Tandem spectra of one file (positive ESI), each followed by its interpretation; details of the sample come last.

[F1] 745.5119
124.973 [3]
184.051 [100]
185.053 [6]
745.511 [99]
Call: Ranked ion formulas (unconfirmed): C37H75N2NaO9P+ 0.12. tR 7.7 min.

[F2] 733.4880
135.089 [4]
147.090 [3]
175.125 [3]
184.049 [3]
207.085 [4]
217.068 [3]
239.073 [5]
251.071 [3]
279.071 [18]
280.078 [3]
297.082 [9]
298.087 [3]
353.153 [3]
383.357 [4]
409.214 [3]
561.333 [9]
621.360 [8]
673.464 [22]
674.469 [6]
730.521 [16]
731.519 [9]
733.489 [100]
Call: Losses from the precursor: C2H4O2 to 673.464. tR 9.9 min.

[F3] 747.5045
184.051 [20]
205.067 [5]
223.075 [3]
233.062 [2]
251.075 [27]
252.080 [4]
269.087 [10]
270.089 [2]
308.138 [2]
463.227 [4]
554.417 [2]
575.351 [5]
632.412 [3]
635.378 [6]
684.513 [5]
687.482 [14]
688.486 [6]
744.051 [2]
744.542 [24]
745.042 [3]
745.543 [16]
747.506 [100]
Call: Losses from the precursor: C2H4O2 to 687.482. tR 10.1 min.

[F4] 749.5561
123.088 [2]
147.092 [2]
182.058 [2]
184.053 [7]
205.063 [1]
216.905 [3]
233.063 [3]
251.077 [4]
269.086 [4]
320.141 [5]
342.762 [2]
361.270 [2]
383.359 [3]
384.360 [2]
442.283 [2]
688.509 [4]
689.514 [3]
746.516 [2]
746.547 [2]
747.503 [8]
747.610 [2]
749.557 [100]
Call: Fragments with one fitting formula: 147.092 C9H11N2+. tR 10.3 min.

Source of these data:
Mass spectrometer: maXis
Method: C18 reverse phase, ESI positive, maXis
Run type: blank
Title: Sarcophyton coral samples from Palau
